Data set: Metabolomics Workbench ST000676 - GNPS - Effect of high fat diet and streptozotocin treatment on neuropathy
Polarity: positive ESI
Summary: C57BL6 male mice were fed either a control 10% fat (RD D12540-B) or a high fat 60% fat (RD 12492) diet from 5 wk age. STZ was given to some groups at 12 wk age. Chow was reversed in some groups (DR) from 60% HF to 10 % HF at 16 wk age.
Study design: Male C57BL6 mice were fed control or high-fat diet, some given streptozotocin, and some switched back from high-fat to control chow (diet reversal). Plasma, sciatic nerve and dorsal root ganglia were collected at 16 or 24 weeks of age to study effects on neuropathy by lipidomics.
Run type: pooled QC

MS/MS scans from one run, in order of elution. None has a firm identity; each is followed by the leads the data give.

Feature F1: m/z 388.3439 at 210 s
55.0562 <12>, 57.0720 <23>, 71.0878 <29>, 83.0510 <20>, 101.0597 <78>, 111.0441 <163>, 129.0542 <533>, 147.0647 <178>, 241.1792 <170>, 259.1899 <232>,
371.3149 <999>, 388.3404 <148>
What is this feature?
Likely Di(2-ethylhexyl) adipate, CCCCC(CC)COC(=O)CCCCC(=O)OCC(CC)CCCC (C22H42O4, [M+NH4]+). Class: Fatty Acyls.
Possible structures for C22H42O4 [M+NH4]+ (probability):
- Di(2-ethylhexyl) adipate, CCCCC(CC)COC(=O)CCCCC(=O)OCC(CC)CCCC (0.85)
- Dioctyl adipate, CCCCCCCCOC(=O)CCCCC(=O)OCCCCCCCC (0.07)
- something else (0.08)
Fragment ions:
- 101.0597 = C5H9O2+
- 111.0441 = C6H7O2+
- 129.0542 = C6H9O3+
- 147.0647 = C6H11O4+
- 259.1899 = C14H27O4+ (piece *OC(=O)CCCCC(=O)OCC(CC)CCCC)
- 371.3149 = C22H43O4+ (loss of NH3)
- 388.3404 = precursor

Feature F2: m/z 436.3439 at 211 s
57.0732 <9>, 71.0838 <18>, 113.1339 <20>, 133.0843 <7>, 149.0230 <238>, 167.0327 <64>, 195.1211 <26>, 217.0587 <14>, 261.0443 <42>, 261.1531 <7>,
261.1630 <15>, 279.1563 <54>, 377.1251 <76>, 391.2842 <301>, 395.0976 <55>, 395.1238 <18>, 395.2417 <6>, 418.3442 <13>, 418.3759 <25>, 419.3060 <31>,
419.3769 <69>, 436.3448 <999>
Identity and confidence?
Ion C26H46NO4+, likely [M+NH4]+ of C26H42O4; structure open. Class: Benzene and substituted derivatives. A better scan would help confirm this.
Fragment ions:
- 149.0230 = C8H5O3+
- 167.0327 = C8H7O4+
- 391.2842 = C24H39O4+ (loss of C2H7N)
- 436.3448 = precursor

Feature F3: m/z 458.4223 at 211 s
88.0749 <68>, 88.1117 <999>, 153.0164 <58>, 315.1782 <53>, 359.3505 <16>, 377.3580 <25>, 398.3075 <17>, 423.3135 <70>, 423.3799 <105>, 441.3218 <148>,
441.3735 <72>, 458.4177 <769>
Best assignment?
Formula candidates: C27H56NO4+ (41% of fragment height). Assuming C27H56NO4+: fragments: 88.1117 C5H14N+, 88.0749 C4H10NO+.

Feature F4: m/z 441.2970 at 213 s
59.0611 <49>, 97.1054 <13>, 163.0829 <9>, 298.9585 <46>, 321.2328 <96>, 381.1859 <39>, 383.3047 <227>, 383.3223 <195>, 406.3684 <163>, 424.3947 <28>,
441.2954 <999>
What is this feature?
Composition C26H42NaO4+; not identified further. Another ion of the same compound would help confirm this.

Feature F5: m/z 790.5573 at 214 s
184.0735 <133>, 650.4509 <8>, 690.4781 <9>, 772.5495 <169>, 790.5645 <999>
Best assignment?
Tentative composition C42H81NO10P+. Class: Glycerophospholipids.
Fragment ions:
- 184.0735 = C5H15NO4P+
- 772.5495 = C42H79NO9P+ (loss of H2O)
- 790.5645 = precursor

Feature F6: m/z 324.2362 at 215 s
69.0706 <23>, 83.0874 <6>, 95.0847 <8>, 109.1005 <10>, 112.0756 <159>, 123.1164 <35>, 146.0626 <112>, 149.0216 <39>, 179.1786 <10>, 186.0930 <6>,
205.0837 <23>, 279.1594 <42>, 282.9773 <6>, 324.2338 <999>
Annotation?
Formula candidates: C19H34NOS+ (63% of fragment height). If right, neutral C19H33NOS, [M+H]+. Assuming C19H34NOS+: fragments: 179.1786 C13H23+, 146.0626 C6H12NOS+, 123.1164 C9H15+, 112.0756 C6H10NO+, 109.1005 C8H13+, 95.0847 C7H11+, 69.0706 C5H9+.

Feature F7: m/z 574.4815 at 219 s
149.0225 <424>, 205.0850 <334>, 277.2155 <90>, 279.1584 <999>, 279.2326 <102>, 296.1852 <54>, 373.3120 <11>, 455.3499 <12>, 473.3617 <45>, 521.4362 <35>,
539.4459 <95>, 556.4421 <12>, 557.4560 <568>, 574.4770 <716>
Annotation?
Formula candidates: C34H65NNaO4+ (89% of fragment height). Mass differences fit NH3 to 557.4560.

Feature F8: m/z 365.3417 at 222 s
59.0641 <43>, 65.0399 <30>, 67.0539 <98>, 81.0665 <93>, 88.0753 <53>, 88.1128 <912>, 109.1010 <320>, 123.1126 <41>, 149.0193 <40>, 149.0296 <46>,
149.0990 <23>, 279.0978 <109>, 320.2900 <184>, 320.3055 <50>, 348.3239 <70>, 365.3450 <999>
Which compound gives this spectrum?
Small ions: 109.1010 C8H13+, 88.1128 C5H14N+, 88.0753 C4H10NO+, 67.0539 C5H7+.

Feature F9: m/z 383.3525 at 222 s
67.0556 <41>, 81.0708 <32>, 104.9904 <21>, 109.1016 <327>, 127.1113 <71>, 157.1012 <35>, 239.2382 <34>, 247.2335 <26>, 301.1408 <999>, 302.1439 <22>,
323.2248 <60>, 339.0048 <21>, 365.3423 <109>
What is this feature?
Tentative composition C24H47O3+.

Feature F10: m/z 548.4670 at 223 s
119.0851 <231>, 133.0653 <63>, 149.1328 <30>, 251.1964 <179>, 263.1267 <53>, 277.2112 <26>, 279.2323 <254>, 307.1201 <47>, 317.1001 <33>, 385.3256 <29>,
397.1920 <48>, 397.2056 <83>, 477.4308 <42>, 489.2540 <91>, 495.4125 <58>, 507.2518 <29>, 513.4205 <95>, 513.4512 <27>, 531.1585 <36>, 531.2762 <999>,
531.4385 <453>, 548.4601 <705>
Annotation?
Mass differences fit NH3 to 531.4385. Small ions: 119.0851 C9H11+.

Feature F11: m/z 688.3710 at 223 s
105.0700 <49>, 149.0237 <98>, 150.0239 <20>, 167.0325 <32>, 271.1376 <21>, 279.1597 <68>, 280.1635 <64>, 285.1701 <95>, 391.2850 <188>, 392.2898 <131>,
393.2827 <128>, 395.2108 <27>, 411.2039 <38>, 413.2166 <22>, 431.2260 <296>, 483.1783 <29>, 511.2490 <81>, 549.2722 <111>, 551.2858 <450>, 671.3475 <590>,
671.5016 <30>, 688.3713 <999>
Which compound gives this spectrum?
Small ions: 105.0700 C8H9+.

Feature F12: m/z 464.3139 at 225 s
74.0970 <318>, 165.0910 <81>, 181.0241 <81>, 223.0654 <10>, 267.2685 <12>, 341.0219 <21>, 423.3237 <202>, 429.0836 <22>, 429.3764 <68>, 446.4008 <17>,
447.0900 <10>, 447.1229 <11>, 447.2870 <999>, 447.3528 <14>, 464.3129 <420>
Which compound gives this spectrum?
Formula candidates: C25H42N3O5+ (59% of fragment height); C30H42NO3+ (52% of fragment height). Assuming C25H42N3O5+: peaks explained: 447.2870 C25H39N2O5+, 181.0241 C7H5N2O4+, 165.0910 C10H13O2+, 74.0970 C4H12N+. Mass differences fit NH3 to 447.2870.

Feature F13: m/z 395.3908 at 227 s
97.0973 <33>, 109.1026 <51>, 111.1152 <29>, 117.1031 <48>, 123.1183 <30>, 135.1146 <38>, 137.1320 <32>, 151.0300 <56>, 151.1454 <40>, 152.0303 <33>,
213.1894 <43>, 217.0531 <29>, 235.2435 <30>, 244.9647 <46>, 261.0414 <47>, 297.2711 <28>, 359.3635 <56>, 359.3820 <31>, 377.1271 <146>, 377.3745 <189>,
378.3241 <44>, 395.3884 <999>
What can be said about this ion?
Tentative composition C26H51O2+. A better scan would help confirm this.

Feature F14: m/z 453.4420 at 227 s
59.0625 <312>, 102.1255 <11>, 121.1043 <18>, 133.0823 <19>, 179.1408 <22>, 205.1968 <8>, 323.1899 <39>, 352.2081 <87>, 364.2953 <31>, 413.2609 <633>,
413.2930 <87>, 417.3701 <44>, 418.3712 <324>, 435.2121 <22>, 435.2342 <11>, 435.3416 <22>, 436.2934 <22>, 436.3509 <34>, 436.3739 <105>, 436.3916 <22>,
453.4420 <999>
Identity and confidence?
Tentative composition C28H57N2O2+. Another ion of the same compound would help confirm this.

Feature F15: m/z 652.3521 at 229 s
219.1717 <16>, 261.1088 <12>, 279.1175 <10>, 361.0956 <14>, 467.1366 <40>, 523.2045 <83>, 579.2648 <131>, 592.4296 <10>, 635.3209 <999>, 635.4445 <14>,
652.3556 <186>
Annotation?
Tentative composition C34H56NO7P2+.

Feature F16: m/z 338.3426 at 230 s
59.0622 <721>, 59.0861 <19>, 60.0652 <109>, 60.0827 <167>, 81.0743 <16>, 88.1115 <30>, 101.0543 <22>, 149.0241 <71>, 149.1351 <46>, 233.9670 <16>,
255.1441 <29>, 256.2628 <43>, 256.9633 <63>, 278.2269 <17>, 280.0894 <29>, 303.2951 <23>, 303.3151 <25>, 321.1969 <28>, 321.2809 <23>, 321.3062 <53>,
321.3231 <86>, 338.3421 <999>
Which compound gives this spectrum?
Composition C22H44NO+; not identified further. A better scan would help confirm this.

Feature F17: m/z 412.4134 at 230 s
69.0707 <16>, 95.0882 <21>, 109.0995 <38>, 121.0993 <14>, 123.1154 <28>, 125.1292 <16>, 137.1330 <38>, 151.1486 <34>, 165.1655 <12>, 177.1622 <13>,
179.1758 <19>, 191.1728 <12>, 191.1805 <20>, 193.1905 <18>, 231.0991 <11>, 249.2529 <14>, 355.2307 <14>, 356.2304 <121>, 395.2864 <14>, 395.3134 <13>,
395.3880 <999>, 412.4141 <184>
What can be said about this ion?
Formula candidates: C26H54NO2+ (43% of fragment height). If right, neutral C26H53NO2, [M+H]+.

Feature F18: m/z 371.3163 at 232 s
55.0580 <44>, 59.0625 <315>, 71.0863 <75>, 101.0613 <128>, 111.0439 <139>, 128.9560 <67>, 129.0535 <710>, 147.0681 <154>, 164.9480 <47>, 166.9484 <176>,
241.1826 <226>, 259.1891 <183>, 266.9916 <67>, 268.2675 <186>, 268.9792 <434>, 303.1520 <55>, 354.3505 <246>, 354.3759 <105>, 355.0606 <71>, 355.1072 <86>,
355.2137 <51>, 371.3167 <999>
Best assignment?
Composition C22H43O4+; not identified further. A better scan would help confirm this.

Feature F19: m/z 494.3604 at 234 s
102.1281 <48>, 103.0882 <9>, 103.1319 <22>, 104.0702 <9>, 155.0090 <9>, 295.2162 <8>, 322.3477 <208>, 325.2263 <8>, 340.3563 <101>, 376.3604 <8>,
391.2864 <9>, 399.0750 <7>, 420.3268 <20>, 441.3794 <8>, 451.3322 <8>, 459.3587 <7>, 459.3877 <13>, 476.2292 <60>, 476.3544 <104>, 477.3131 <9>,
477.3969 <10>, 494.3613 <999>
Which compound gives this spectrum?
Likely the lipid LPE O-20:1 (C25H52NO6P, [M+H]+). A better scan would help confirm this.
Fragment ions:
- 102.1281 = C6H16N+
- 104.0702 = C4H10NO2+
- 322.3477 = C22H44N+
- 340.3563 = C22H46NO+
- 494.3613 = precursor

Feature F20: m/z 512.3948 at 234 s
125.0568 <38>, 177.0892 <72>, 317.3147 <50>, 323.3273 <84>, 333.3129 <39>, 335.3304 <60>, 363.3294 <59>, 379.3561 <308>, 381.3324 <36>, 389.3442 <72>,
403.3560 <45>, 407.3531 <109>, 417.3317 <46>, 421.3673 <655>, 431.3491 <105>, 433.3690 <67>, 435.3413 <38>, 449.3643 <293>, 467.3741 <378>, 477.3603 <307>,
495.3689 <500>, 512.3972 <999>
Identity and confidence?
Ion C29H54NO6+, likely [M+NH4]+ of C29H50O6; structure open.
Fragment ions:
- 333.3129 = C23H41O+
- 335.3304 = C23H43O+
- 379.3561 = C25H47O2+
- 403.3560 = C27H47O2+
- 407.3531 = C26H47O3+
- 421.3673 = C27H49O3+ (loss of C2H5NO3)
- 431.3491 = C28H47O3+ (loss of CH7NO3)
- 433.3690 = C28H49O3+ (loss of CH5NO3)
- 449.3643 = C28H49O4+ (loss of CH5NO2)
- 467.3741 = C28H51O5+ (loss of CH3NO)
- 495.3689 = C29H51O6+ (loss of NH3)
- 512.3972 = precursor

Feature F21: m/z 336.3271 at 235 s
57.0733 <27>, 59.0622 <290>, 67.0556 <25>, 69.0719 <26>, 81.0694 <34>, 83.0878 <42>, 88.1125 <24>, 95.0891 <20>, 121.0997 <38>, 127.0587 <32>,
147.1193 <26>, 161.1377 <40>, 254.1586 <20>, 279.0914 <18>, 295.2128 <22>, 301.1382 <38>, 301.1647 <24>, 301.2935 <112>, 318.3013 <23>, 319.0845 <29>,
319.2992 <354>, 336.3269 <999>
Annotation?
Tentative composition C22H42NO+.

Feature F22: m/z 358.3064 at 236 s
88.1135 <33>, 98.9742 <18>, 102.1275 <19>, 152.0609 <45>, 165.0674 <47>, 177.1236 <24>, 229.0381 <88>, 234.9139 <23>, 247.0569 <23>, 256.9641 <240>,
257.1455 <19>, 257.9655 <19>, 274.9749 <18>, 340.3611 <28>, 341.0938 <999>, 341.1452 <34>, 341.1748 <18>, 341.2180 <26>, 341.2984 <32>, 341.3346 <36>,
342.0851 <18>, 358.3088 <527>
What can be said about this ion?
Tentative composition C22H41NNaO+. Another ion of the same compound would help confirm this.
